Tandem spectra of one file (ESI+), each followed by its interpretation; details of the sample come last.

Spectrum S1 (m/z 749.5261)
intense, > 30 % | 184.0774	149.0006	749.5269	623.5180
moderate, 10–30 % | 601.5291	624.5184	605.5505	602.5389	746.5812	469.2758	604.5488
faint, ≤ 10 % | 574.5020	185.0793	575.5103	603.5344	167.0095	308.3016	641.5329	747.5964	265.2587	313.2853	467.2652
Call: Ion formula probably C40H78O10P+. This scan alone may not settle the call. Confidence 0.60. RT = 9.5 min.
Peak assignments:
  149.0006 C4H6O4P+
  167.0095 C4H8O5P+
  313.2853 C23H37+
  575.5103 C34H72O4P+
  601.5291 C36H74O4P+
  605.5505 C39H73O4+
  641.5329 C38H73O7+
  749.5269 precursor

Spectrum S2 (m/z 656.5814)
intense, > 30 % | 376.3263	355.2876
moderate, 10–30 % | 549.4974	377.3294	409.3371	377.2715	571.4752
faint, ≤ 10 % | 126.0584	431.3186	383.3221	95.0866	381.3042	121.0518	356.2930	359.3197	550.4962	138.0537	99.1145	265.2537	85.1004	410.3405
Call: Ion formula probably C39H78NO6+. RT = 10.7 min

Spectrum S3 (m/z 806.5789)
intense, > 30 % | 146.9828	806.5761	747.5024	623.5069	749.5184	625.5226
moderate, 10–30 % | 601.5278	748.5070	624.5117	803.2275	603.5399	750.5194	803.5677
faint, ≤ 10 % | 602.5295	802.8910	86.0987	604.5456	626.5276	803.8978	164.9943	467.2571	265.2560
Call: Tentatively the lipid PC 38:6 (C46H80NO8P, [M+H]+). Confidence 0.62. RT = 11.6 min.
Peak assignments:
  146.9828 C4H4O4P+
  164.9943 C4H6O5P+

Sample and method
Source given for the study: food metagenome
Mass spectrometer: maXis
Study design: Grain, plant, animal-feed and complex food samples from the Global FoodOmics project were profiled by untargeted LC-MS/MS. The design is a survey of many different foods with no intervention.
Extract: ethanol
Food description: potato puree
Material: White_potato_from_fresh_mashed_made_with_milk
Method: C18 RP-UHPLC, positive mode LC-MS/MS, Bruker maXis Impact
Dataset: GFOP - Food - Plate22 grain complex
Tags: Global FoodOmics, GFOP, grain, complex, metabolome, microbiome
